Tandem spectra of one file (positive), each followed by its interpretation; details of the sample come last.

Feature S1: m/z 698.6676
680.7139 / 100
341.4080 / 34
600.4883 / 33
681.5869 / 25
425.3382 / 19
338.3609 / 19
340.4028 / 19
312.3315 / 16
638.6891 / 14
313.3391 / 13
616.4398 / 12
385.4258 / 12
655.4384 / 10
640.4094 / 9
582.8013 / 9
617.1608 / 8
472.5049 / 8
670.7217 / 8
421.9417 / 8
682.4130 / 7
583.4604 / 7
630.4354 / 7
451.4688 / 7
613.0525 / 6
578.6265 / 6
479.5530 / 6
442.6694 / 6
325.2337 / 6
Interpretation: Best ion formula, uncertain: C43H88NO5+. A better scan would help confirm this. Much of the strong signal is not assigned to this ion. Observed at 26.7 min.

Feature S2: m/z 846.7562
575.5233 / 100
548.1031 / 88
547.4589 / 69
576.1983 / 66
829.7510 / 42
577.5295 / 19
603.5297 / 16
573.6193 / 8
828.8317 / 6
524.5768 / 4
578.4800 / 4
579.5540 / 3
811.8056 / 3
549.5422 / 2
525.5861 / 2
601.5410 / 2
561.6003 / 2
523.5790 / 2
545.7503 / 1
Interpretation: Best ion formula, uncertain: C53H100NO6+. Observed at 27.3 min.

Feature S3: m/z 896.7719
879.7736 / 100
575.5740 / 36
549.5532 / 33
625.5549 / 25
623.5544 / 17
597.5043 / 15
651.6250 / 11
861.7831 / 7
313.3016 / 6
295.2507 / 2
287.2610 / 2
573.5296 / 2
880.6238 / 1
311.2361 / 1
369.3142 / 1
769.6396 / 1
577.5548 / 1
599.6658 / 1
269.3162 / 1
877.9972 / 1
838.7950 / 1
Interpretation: Best ion formula, uncertain: C57H102NO6+. Class: Glycerolipids. (p = 0.85). Observed at 27.2 min.
Fragment ions: 625.5549 C42H73O3+ | 879.7736 C57H101NO5+•

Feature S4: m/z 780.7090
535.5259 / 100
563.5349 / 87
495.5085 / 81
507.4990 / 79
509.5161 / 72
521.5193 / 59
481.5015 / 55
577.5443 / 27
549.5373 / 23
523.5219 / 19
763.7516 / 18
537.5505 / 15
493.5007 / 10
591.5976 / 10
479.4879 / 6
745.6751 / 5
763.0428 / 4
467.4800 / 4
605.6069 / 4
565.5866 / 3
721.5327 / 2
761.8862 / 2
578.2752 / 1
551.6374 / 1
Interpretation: Best ion formula, uncertain: C48H94NO6+. A better scan would help confirm this. Observed at 27.1 min.

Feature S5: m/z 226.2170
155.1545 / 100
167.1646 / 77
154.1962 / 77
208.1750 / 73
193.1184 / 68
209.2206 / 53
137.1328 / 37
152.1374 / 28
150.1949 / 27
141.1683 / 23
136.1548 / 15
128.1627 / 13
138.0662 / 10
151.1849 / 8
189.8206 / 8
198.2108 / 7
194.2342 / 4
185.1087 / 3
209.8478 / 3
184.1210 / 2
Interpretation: Best ion formula, uncertain: C14H28NO+. A better scan would help confirm this. Much of the strong signal is not assigned to this ion. Observed at 27.0 min.

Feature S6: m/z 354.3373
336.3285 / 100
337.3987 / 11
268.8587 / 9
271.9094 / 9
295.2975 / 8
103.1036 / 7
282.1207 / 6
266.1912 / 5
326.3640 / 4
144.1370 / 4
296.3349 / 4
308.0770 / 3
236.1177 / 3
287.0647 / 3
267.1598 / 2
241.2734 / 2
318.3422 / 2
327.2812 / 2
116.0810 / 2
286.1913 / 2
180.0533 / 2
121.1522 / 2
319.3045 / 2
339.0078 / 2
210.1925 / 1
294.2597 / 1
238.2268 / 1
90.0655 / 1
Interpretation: Composition C22H44NO2+; not identified further. Observed at 26.5 min.

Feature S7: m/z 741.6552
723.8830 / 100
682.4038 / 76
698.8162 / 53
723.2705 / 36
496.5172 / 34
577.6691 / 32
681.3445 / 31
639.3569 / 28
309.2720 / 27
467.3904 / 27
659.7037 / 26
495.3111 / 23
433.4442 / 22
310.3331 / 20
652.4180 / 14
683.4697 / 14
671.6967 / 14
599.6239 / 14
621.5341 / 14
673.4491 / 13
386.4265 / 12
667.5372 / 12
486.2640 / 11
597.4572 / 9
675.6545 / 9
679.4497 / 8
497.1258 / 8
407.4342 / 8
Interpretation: Best ion formula, uncertain: C44H89N2O4S+. Another ion of the same compound would help confirm this. Observed at 27.2 min.

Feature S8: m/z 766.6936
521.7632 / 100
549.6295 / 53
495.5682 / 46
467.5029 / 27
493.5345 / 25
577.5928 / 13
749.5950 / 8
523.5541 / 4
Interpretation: Best ion formula, uncertain: C47H92NO6+. Observed at 26.7 min.

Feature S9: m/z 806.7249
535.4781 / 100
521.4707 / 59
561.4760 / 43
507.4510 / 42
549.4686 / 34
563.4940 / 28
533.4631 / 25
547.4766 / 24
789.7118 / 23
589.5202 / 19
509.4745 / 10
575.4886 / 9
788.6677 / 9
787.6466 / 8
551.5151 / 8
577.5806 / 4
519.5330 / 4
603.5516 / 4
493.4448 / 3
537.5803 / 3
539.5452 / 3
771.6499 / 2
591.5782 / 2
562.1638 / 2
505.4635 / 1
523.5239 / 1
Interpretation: Composition C50H96NO6+; not identified further. Observed at 27.1 min.

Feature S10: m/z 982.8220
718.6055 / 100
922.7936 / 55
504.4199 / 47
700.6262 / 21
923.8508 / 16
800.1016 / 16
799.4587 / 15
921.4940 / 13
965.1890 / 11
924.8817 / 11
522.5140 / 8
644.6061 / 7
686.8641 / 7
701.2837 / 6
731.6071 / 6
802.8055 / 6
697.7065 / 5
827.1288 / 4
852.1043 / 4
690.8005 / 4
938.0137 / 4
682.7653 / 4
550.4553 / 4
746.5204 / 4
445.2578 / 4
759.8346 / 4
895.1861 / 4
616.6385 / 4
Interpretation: A weak lead: PC 50:2, C58H112NO8P, [M+H]+. Another ion of the same compound would help confirm this. (p = 0.89). Observed at 27.1 min.
Fragment ions: 697.7065 C45H93O4+ | 700.6262 C45H82NO4+ | 718.6055 C45H83O4P+• | 802.8055 C53H104NO3+

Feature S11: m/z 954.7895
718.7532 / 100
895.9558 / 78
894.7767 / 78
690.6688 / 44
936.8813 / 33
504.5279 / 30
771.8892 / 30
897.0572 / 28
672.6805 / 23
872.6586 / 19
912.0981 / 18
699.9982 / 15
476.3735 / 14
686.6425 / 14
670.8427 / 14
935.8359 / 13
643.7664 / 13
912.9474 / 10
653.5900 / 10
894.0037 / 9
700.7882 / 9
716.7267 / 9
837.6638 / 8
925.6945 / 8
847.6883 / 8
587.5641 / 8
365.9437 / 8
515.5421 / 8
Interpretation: Best ion formula, uncertain: C56H109NO8P+. Another ion of the same compound would help confirm this. Observed at 26.7 min.

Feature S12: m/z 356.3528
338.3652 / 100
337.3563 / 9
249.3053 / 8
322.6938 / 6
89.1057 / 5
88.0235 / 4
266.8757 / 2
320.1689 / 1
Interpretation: Composition C22H46NO2+; not identified further. Much of the strong signal is not assigned to this ion. Observed at 26.6 min.

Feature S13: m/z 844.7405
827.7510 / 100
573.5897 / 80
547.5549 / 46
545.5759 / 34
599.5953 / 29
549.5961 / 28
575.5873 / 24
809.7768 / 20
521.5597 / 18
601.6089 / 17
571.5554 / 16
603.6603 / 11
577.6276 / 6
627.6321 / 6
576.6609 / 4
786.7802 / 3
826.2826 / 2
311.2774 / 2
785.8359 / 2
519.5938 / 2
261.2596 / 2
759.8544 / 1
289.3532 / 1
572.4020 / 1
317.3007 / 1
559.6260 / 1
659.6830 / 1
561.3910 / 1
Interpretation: Best ion formula, uncertain: C53H98NO6+. Observed at 27.0 min.

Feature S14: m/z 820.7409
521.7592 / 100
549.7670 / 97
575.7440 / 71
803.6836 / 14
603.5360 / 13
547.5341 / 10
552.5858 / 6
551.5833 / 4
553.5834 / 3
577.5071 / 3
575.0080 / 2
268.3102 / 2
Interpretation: Composition C51H98NO6+; not identified further. A better scan would help confirm this. Much of the strong signal is not assigned to this ion. Observed at 27.3 min.

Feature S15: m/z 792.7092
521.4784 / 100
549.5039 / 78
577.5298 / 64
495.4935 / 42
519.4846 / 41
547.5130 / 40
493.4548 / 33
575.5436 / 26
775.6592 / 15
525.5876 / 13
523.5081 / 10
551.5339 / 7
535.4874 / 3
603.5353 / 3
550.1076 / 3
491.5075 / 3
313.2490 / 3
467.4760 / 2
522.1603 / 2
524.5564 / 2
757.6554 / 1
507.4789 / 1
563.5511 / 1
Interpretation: Best ion formula, uncertain: C49H94NO6+. Observed at 26.9 min.

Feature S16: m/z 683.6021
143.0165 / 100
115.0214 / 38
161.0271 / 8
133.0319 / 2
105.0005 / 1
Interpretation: Best ion formula, uncertain: C42H83O4S+. (p = 0.76). Observed at 27.2 min.
Fragment ions: 115.0214 C5H7OS+ | 143.0165 C6H7O2S+ | 161.0271 C6H9O3S+

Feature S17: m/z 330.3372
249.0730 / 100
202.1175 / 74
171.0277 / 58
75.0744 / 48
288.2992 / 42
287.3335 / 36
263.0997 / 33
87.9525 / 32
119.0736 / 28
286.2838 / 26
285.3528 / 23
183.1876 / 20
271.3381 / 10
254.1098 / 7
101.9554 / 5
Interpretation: Best ion formula, uncertain: C20H44NO2+. Much of the strong signal is not assigned to this ion. Observed at 26.6 min.

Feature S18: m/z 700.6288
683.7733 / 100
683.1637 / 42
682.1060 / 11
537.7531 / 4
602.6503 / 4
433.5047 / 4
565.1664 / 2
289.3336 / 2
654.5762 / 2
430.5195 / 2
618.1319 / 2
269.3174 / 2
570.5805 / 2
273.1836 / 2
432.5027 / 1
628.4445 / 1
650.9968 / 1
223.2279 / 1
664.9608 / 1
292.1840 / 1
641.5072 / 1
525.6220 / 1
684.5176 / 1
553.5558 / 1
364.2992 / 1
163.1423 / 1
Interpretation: Best ion formula, uncertain: C42H86NO4S+. A better scan would help confirm this. Much of the strong signal is not assigned to this ion. Observed at 27.2 min.

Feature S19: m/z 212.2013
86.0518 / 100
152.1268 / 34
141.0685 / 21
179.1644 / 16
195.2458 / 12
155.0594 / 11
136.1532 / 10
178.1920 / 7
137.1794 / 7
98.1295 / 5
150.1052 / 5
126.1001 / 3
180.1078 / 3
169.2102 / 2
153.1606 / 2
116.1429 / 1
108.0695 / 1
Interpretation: Best ion formula, uncertain: C13H26NO+. A better scan would help confirm this. Much of the strong signal is not assigned to this ion. Observed at 26.9 min.

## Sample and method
Species: Homo sapiens
Acquired on: LTQ Orbitrap Velos
Study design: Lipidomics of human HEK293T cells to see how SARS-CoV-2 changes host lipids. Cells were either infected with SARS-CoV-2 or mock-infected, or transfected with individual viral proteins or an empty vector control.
Sample metadata: time: 48 h; material: cells; strain: HEK293T; treatment: viral protein orf6 plasmid
Dataset: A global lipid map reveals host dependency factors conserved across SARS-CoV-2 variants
